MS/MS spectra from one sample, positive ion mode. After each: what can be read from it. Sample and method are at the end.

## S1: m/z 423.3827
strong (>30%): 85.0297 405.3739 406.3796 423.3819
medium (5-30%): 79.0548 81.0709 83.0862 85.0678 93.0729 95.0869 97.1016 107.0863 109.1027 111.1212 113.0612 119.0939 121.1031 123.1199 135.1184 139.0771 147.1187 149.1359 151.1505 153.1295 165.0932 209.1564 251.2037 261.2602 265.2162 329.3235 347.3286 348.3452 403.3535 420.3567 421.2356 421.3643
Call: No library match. No formula scored well. Losses from the precursor: H2O to 405.3739. Small ions: 135.1184 C10H15+, 113.0612 C6H9O2+, 109.1027 C8H13+, 107.0863 C8H11+, 97.1016 C7H13+, 95.0869 C7H11+, 85.0297 C4H5O2+, 83.0862 C6H11+, 81.0709 C6H9+, 79.0548 C6H7+. Elutes at 9.9 min.

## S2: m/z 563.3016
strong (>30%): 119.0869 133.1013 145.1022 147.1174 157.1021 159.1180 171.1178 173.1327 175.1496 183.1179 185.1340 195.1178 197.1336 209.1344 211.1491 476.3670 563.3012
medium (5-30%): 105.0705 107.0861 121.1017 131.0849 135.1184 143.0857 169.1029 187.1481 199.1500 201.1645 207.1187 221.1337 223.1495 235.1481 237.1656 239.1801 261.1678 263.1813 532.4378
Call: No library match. No formula scored well. Small ions: 173.1327 C13H17+, 171.1178 C13H15+, 169.1029 C13H13+, 159.1180 C12H15+, 157.1021 C12H13+, 147.1174 C11H15+, 145.1022 C11H13+, 143.0857 C11H11+, 135.1184 C10H15+, 133.1013 C10H13+, 121.1017 C9H13+, 119.0869 C9H11+, 107.0861 C8H11+, 105.0705 C8H9+. Elutes at 10.0 min.

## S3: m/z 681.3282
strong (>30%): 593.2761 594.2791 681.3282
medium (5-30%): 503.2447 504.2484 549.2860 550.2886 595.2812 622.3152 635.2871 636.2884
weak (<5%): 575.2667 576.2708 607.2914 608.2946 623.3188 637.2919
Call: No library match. No formula scored well. Losses from the precursor: C2H6O to 635.2871, C5H8O4 to 549.2860. Elutes at 10.0 min.

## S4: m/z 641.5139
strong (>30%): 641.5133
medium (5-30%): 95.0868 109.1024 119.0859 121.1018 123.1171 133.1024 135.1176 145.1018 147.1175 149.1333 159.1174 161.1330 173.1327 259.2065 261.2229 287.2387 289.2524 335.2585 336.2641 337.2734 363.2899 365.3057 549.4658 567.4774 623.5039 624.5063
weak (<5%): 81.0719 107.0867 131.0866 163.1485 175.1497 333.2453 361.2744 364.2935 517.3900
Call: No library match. Tentative formulas, best first: C36H69N2O7+ (score 0.58, explains 89%); C39H70NaO5+ (score 0.42, explains 95%). The first would be C36H68N2O7 as [M+H]+. Under C36H69N2O7+: main product ions: 623.5039 C36H67N2O6+, 567.4774 C33H63N2O5+, 549.4658 C33H61N2O4+, 517.3900 C27H53N2O7+, 365.3057 C23H41O3+, 363.2899 C23H39O3+, 337.2734 C16H37N2O5+, 335.2585 C21H35O3+, 333.2453 C21H33O3+, 287.2387 C20H31O+, 261.2229 C18H29O+, 259.2065 C18H27O+, 175.1497 C13H19+, 173.1327 C13H17+, 163.1485 C12H19+, 161.1330 C12H17+, 159.1174 C12H15+, 149.1333 C11H17+, 147.1175 C11H15+, 145.1018 C11H13+, 135.1176 C10H15+, 133.1024 C10H13+, 131.0866 C10H11+, 123.1171 C9H15+, 121.1018 C9H13+, 119.0859 C9H11+, 109.1024 C8H13+, 107.0867 C8H11+, 95.0868 C7H11+. Losses from the precursor: H2O to 623.5039. Elutes at 10.0 min.

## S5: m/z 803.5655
strong (>30%): 184.0739 335.2591 363.2894
medium (5-30%): 95.0866 [C7H11+] 109.1019 [C8H13+] 121.1011 [C9H13+] 133.1024 [C10H13+] 135.1182 [C10H15+] 146.9811 [C4N2NaO3+] 147.1172 [C11H15+] 149.1334 [C11H17+] 161.1340 [C12H17+] 173.1351 185.0775 259.2067 [C18H27O+] 261.2226 [C18H29O+] 287.2377 289.2537 [C20H33O+] 336.2623 337.2720 364.2939 365.3047 617.4550 623.5040 624.5071 641.5129 642.5171 679.4560 741.4434 800.5174 801.5209
weak (<5%): 123.1172 [C9H15+] 159.1172 [C12H15+] 618.4587 742.4473 785.5548
Call: Ion formula probably C44H81N2NaO7P+. Another ion of the same compound would help confirm this. (p = 0.67). Elutes at 10.0 min.

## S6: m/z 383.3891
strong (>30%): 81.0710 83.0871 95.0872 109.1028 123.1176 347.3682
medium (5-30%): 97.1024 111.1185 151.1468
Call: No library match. No formula scored well. Losses from the precursor: 2 H2O to 347.3682. Small ions: 123.1176 C9H15+, 97.1024 C7H13+, 81.0710 C6H9+. Elutes at 10.2 min.

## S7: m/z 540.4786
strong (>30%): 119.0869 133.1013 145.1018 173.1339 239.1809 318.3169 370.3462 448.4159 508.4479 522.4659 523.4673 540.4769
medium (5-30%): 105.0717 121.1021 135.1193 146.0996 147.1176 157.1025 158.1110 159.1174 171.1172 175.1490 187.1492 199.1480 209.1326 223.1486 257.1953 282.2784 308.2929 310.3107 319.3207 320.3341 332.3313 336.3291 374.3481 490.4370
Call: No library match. No formula scored well. Small ions: 173.1339 C13H17+, 171.1172 C13H15+, 159.1174 C12H15+, 157.1025 C12H13+, 147.1176 C11H15+, 145.1018 C11H13+, 133.1013 C10H13+, 121.1021 C9H13+, 119.0869 C9H11+. Elutes at 10.2 min.

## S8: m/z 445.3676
strong (>30%): 137.0604 [C8H9O2+] 139.0404 [C7H7O3+] 139.0765 [C8H11O2+] 151.0763 [C9H11O2+] 179.0710 [C10H11O3+] 181.0494
medium (5-30%): 81.0735 95.0853 [C7H11+] 109.1030 121.1016 [C9H13+] 123.0801 125.0615 [C7H9O2+] 135.0820 [C9H11O+] 135.1165 137.0987 138.0624 149.0971 [C10H13O+] 153.0553 [C8H9O3+] 161.0622 163.0759 [C10H11O2+] 165.0928 [C10H13O2+] 167.0704 [C9H11O3+] 177.0909 179.1076 [C11H15O2+] 180.0751 181.0860 189.1304 195.1012 205.1225 207.1384 [C13H19O2+] 209.1226 399.3641 [C28H47O+ (loss of CH2O2)] 401.3431 [C27H45O2+ (loss of C2H4O)] 417.3772 [C28H49O2+ (loss of CO)] 419.3548 [C27H47O3+ (loss of C2H2)] 445.3687 [C29H49O3+ precursor]
Call: Ion formula probably C29H49O3+. (p = 0.51). Elutes at 10.3 min.

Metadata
Source given for the study: food metagenome
Mass spectrometer: maXis
Method: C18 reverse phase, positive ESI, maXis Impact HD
Extract: ethanol-water
Material: food
Title: GFOP - Food - Plate1-26;28
